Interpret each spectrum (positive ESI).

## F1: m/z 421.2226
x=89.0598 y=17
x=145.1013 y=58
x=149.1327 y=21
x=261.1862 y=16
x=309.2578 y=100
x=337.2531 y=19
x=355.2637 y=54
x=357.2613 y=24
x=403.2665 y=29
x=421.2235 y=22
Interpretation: Small ions: 149.1327 C11H17+, 145.1013 C11H13+, 89.0598 C4H9O2+. Possible markers: 89.0598 (polyethylene glycol unit). RT 428 s.

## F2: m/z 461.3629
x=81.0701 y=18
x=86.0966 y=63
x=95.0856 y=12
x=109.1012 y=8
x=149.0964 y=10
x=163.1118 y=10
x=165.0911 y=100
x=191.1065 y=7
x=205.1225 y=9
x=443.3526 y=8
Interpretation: Small ions: 165.0911 C10H13O2+, 163.1118 C11H15O+, 149.0964 C10H13O+, 109.1012 C8H13+, 95.0856 C7H11+, 86.0966 C5H12N+, 81.0701 C6H9+. Possible markers: 86.0966 (leucine or isoleucine immonium). RT 428 s.

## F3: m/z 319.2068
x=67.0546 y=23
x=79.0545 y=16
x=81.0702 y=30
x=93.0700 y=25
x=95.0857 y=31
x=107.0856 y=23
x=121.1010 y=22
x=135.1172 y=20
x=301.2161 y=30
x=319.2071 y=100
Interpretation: Small ions: 107.0856 C8H11+, 95.0857 C7H11+, 93.0700 C7H9+, 81.0702 C6H9+, 79.0545 C6H7+, 67.0546 C5H7+. RT 428 s.

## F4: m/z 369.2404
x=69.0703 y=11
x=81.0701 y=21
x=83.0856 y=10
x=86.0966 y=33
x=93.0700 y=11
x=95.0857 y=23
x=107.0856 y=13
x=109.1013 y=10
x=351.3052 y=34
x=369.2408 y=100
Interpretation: Small ions: 109.1013 C8H13+, 107.0856 C8H11+, 95.0857 C7H11+, 93.0700 C7H9+, 86.0966 C5H12N+, 83.0856 C6H11+, 81.0701 C6H9+, 69.0703 C5H9+. Possible markers: 86.0966 (leucine or isoleucine immonium). RT 429 s.

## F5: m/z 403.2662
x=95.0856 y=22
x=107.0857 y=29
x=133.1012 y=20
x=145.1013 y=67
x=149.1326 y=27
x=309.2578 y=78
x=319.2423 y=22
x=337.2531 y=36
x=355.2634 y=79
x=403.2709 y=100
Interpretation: Mass differences fit CH4S to 355.2634. Formula candidates: C25H39O2S+ (score 0.88, explains 100%). If C25H39O2S+: fragments: 355.2634 C24H35O2+, 337.2531 C24H33O+, 319.2423 C24H31+, 309.2578 C23H33+, 149.1326 C11H17+, 145.1013 C11H13+, 107.0857 C8H11+, 95.0856 C7H11+. RT 431 s.

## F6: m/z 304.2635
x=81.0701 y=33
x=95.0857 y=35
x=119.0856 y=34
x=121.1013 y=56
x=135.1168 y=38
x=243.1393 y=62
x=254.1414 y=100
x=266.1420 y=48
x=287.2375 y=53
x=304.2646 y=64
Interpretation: Ion formula C20H34NO+; adduct and structure open. Confidence 0.98. RT 433 s.
Annotated peaks: 81.0701 C6H9+ | 95.0857 C7H11+ | 119.0856 C9H11+ (loss of C11H23NO) | 287.2375 C20H31O+ (loss of NH3) | 304.2646 C20H34NO+ (precursor)

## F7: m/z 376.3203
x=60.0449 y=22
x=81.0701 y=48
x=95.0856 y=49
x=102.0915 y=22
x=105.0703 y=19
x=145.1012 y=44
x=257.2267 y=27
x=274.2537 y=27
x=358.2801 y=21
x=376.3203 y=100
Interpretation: Best ion formula, uncertain: C24H42NO2+. Confidence 0.78. RT 434 s.
Annotated peaks: 60.0449 C2H6NO+ | 81.0701 C6H9+ | 95.0856 C7H11+ | 102.0915 C5H12NO+ | 105.0703 C8H9+ | 145.1012 C11H13+ | 257.2267 C19H29+ (loss of C5H13NO2) | 274.2537 C19H32N+ (loss of C5H10O2) | 376.3203 C24H42NO2+ (precursor)

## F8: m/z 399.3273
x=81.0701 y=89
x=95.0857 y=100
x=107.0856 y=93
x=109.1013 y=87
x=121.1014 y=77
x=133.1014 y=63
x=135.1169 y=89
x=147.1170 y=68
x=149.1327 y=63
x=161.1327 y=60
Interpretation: Small ions: 161.1327 C12H17+, 149.1327 C11H17+, 109.1013 C8H13+, 107.0856 C8H11+, 95.0857 C7H11+, 81.0701 C6H9+. RT 435 s.

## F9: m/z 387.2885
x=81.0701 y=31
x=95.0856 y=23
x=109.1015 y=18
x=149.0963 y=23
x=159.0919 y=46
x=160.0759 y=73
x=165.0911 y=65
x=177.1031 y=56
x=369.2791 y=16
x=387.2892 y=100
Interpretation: Small ions: 165.0911 C10H13O2+, 159.0919 C10H11N2+, 149.0963 C10H13O+, 109.1015 C8H13+, 95.0856 C7H11+, 81.0701 C6H9+. Possible markers: 159.0919 (tryptophan immonium). RT 436 s.

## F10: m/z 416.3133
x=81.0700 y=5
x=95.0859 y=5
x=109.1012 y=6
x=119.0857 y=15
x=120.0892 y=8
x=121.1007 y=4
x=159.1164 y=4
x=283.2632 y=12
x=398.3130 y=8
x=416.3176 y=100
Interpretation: Small ions: 159.1164 C12H15+, 119.0857 C9H11+, 109.1012 C8H13+, 95.0859 C7H11+, 81.0700 C6H9+. RT 436 s.

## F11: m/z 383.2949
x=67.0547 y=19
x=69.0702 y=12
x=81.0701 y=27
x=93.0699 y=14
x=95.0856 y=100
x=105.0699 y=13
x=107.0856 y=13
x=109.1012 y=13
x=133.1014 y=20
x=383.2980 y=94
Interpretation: Formula candidates: C26H39O2+ (score 0.89, explains 92%). If C26H39O2+: assigned ions: 109.1012 C8H13+, 107.0856 C8H11+, 105.0699 C8H9+, 95.0856 C7H11+, 93.0699 C7H9+, 81.0701 C6H9+, 69.0702 C5H9+, 67.0547 C5H7+. RT 437 s.

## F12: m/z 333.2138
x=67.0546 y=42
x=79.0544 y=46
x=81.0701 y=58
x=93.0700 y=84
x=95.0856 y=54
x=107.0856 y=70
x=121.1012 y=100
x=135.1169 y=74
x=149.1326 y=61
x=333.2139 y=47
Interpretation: Small ions: 149.1326 C11H17+, 107.0856 C8H11+, 95.0856 C7H11+, 93.0700 C7H9+, 81.0701 C6H9+, 79.0544 C6H7+, 67.0546 C5H7+. RT 437 s.

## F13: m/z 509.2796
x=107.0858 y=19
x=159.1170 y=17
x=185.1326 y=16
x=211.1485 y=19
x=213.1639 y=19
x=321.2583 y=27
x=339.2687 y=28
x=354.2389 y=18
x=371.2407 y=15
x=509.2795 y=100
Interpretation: Ion C29H43NaO4P+, likely [M+Na]+ of C29H43O4P; structure open. Class: Organic phosphoric acids and derivatives. Another ion of the same compound would help confirm this. Confidence 0.88. RT 438 s.
Annotated peaks: 107.0858 C8H11+ | 159.1170 C12H15+ | 185.1326 C14H17+ | 211.1485 C16H19+ | 213.1639 C16H21+ | 321.2583 C24H33+ (loss of C5H10NaO4P) | 339.2687 C24H35O+ (loss of C5H8NaO3P) | 509.2795 C29H43NaO4P+ (precursor)

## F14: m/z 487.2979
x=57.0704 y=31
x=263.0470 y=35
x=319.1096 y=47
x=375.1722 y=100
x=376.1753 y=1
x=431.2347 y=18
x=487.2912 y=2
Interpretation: Tentatively CC(C)(C)c1cc2c(c(C(C)(C)C)c1)OP(=O)(O)Oc1c(cc(C(C)(C)C)cc1C(C)(C)C)C2 (C29H43O4P, [M+H]+). Class: Organic phosphoric acids and derivatives. Confidence 0.54. RT 438 s.
Annotated peaks: 57.0704 C4H9+ | 263.0470 C13H12O4P+ | 319.1096 C17H20O4P+ (loss of C12H24) | 375.1722 C21H28O4P+ (loss of C8H16) | 431.2347 C25H36O4P+ (loss of C4H8)
Possible structures for C29H43O4P [M+H]+ (probability): CC(C)(C)c1cc2c(c(C(C)(C)C)c1)OP(=O)(O)Oc1c(cc(C(C)(C)C)cc1C(C)(C)C)C2: 0.54 | CC(C)(C)c1ccc2c(C(C)(C)C)c1Cc1c(C(C)(C)C)ccc(c1C(C)(C)C)OP(=O)(O)O2: 0.04 | COP1(=O)Oc2c(cc(C(C)(C)C)cc2C(C)(C)C)-c2cc(C(C)(C)C)cc(C(C)(C)C)c2O1: 0.04 | CC(C)(C)c1cc2c(c(C(C)(C)C)c1)Cc1c(cc(C(C)(C)C)cc1C(C)(C)C)OP(=O)(O)O2: 0.04 | something else: 0.34

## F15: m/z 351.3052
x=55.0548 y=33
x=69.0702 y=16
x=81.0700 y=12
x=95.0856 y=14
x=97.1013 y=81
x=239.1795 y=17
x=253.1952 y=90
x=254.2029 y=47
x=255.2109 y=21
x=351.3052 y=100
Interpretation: Best ion formula, uncertain: C26H39+. Confidence 0.55. RT 440 s.
Annotated peaks: 55.0548 C4H7+ | 69.0702 C5H9+ | 81.0700 C6H9+ | 95.0856 C7H11+ | 97.1013 C7H13+ | 239.1795 C18H23+ (loss of C8H16) | 253.1952 C19H25+ (loss of C7H14) | 254.2029 C19H26+• | 255.2109 C19H27+ (loss of C7H12) | 351.3052 C26H39+ (precursor)

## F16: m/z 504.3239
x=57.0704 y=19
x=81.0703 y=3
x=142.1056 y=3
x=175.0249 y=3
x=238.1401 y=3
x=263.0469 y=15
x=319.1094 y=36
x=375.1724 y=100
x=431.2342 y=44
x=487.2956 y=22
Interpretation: Tentatively CC(C)(C)c1cc2c(c(C(C)(C)C)c1)OP(=O)(O)Oc1c(cc(C(C)(C)C)cc1C(C)(C)C)C2 (C29H43O4P, [M+NH4]+). Confidence 0.62. RT 440 s.
Annotated peaks: 57.0704 C4H9+ | 263.0469 C13H12O4P+ | 319.1094 C17H20O4P+ (loss of C12H27N) | 375.1724 C21H28O4P+ (loss of C8H19N) | 431.2342 C25H36O4P+ (loss of C4H11N)
Possible structures for C29H43O4P [M+NH4]+ (probability): CC(C)(C)c1cc2c(c(C(C)(C)C)c1)OP(=O)(O)Oc1c(cc(C(C)(C)C)cc1C(C)(C)C)C2: 0.62 | something else: 0.38

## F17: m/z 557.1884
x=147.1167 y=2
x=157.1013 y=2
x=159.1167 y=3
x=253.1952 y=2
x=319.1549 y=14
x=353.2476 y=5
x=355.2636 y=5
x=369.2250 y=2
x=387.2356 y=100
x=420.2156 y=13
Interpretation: Formula candidates: C26H37O9S2+ (score 0.23, explains 97%). RT 440 s.

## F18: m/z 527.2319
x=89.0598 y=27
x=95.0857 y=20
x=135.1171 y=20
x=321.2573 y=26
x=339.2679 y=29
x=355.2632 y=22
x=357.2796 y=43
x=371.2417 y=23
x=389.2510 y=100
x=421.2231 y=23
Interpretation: Small ions: 95.0857 C7H11+, 89.0598 C4H9O2+. Possible markers: 89.0598 (polyethylene glycol unit). Formula candidates: C26H39O9S+ (score 0.47, explains 100%). RT 441 s.

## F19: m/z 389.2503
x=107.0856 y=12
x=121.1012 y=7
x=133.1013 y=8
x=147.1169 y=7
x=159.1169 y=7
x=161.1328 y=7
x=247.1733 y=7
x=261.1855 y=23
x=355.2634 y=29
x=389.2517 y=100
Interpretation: Mass differences fit H2S to 355.2634. Small ions: 161.1328 C12H17+, 159.1169 C12H15+, 107.0856 C8H11+. Formula candidates: C24H37O2S+ (score 0.23, explains 96%). RT 441 s.

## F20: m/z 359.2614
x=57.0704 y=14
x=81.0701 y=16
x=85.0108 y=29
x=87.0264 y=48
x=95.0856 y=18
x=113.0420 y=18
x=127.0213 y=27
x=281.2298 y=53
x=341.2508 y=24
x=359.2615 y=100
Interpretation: Mass differences fit H2O to 341.2508. Formula candidates: C20H39O3S+ (score 0.74, explains 100%). If C20H39O3S+: peaks explained: 341.2508 C20H37O2S+, 281.2298 C18H33S+, 127.0213 C6H7OS+, 113.0420 C6H9S+, 95.0856 C7H11+, 87.0264 C4H7S+, 85.0108 C4H5S+, 81.0701 C6H9+, 57.0704 C4H9+. RT 444 s.

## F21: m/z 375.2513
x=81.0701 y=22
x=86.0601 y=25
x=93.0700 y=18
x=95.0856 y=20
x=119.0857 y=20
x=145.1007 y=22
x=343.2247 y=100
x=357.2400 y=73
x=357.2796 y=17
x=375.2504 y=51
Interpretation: Ion C21H36NaO4+, likely [M+Na]+ of C21H36O4; structure open. A better scan would help confirm this. Confidence 0.88. RT 446 s.
Annotated peaks: 81.0701 C6H9+ | 93.0700 C7H9+ | 95.0856 C7H11+ | 119.0857 C9H11+ | 145.1007 C11H13+ | 343.2247 C20H32NaO3+ (loss of CH4O) | 357.2400 C21H34NaO3+ (loss of H2O) | 375.2504 C21H36NaO4+ (precursor)

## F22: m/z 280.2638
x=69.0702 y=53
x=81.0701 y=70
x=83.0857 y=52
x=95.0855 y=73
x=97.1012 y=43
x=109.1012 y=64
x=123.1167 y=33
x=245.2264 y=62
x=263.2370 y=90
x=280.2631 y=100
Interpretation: Ion formula C18H34NO+; adduct and structure open. Class: Fatty Acyls. Confidence 1.00. RT 446 s.
Annotated peaks: 69.0702 C5H9+ | 81.0701 C6H9+ (loss of C12H25NO) | 83.0857 C6H11+ (loss of C12H23NO) | 95.0855 C7H11+ (loss of C11H23NO) | 97.1012 C7H13+ (loss of C11H21NO) | 109.1012 C8H13+ (loss of C10H21NO) | 123.1167 C9H15+ (loss of C9H19NO) | 245.2264 C18H29+ (loss of H2O + NH3) | 263.2370 C18H31O+ (loss of NH3) | 280.2631 C18H34NO+ (precursor)

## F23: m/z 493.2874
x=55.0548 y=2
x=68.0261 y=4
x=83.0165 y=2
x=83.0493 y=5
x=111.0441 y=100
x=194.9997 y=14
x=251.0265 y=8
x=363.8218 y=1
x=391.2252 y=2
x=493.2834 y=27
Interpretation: Small ions: 111.0441 C6H7O2+. Formula candidates: C21H41N4O9+ (score 0.21, explains 81%). RT 448 s.

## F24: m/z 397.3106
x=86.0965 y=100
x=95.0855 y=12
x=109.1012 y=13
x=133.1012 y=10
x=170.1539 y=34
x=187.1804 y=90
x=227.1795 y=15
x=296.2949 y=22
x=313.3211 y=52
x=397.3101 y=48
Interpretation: Small ions: 170.1539 C10H20NO+, 109.1012 C8H13+, 95.0855 C7H11+, 86.0965 C5H12N+. Possible markers: 86.0965 (leucine or isoleucine immonium). RT 451 s.

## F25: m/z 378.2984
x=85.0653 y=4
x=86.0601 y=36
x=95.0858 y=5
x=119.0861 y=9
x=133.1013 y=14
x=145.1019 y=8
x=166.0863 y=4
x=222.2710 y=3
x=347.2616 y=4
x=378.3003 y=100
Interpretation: Best ion formula, uncertain: C23H40NO3+. Confidence 0.79. RT 451 s.
Annotated peaks: 85.0653 C5H9O+ | 86.0601 C4H8NO+ | 95.0858 C7H11+ | 119.0861 C9H11+ | 145.1019 C11H13+ | 166.0863 C9H12NO2+ | 378.3003 C23H40NO3+ (precursor)

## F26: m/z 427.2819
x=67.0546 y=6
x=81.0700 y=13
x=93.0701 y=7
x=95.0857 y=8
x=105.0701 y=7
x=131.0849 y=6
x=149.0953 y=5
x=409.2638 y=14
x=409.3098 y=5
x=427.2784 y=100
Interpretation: Small ions: 105.0701 C8H9+, 95.0857 C7H11+, 93.0701 C7H9+, 81.0700 C6H9+, 67.0546 C5H7+. RT 452 s.

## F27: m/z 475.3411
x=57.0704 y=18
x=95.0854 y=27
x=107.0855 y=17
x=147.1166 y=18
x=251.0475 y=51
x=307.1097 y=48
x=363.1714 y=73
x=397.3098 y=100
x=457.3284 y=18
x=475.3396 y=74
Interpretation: Best ion formula, uncertain: C29H47O5+. Confidence 0.57. RT 453 s.
Annotated peaks: 57.0704 C4H9+ | 95.0854 C7H11+ | 107.0855 C8H11+ | 397.3098 C27H41O2+ (loss of C2H6O3) | 475.3396 C29H47O5+ (precursor)

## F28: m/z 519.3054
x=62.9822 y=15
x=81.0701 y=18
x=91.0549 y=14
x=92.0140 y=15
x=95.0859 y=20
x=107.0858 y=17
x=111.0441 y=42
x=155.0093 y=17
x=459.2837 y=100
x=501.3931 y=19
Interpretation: Ion C24H49NaO8P+, likely [M+Na]+ of C24H49O8P; structure open. A better scan would help confirm this. Confidence 0.90. RT 454 s.
Annotated peaks: 81.0701 C6H9+ | 91.0549 C7H7+ | 95.0859 C7H11+ | 107.0858 C8H11+ | 111.0441 C6H7O2+ | 459.2837 C22H45NaO6P+ (loss of C2H4O2)

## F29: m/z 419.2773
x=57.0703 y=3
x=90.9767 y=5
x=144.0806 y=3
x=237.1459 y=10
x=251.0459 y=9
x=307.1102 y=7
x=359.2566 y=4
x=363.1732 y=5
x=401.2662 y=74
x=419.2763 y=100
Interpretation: Ion C23H40NaO5+, likely [M+Na]+ of C23H40O5; structure open. Class: Fatty Acyls. Confidence 0.81. RT 454 s.
Annotated peaks: 57.0703 C4H9+ | 237.1459 C12H22NaO3+ (loss of C11H18O2) | 359.2566 C21H36NaO3+ (loss of C2H4O2) | 401.2662 C23H38NaO4+ (loss of H2O) | 419.2763 C23H40NaO5+ (precursor)
Possible structures for C23H40O5 [M+Na]+ (probability): CCCCC(O)C(C)(C)C=CC1C(O)CC(=O)C1CCCCCCC(=O)OC: 0.09 | CCCCC(C)CC(O)C=CC1C(O)CC(=O)C1CCCCCCC(=O)OC: 0.09 | CCCCC(O)(CC)CC=CC1C(O)CC(=O)C1CCCCCCC(=O)OC: 0.07 | something else: 0.75

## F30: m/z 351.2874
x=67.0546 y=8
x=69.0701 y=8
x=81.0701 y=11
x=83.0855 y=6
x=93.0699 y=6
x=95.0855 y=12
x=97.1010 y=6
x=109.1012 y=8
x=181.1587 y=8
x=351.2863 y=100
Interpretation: Small ions: 109.1012 C8H13+, 97.1010 C7H13+, 95.0855 C7H11+, 93.0699 C7H9+, 83.0855 C6H11+, 81.0701 C6H9+, 69.0701 C5H9+, 67.0546 C5H7+. Formula candidates: C20H40NaO3+ (score 0.10, explains 86%). RT 457 s.

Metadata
Source given for the study: environmental samples
MS platform: Q Exactive
Preparation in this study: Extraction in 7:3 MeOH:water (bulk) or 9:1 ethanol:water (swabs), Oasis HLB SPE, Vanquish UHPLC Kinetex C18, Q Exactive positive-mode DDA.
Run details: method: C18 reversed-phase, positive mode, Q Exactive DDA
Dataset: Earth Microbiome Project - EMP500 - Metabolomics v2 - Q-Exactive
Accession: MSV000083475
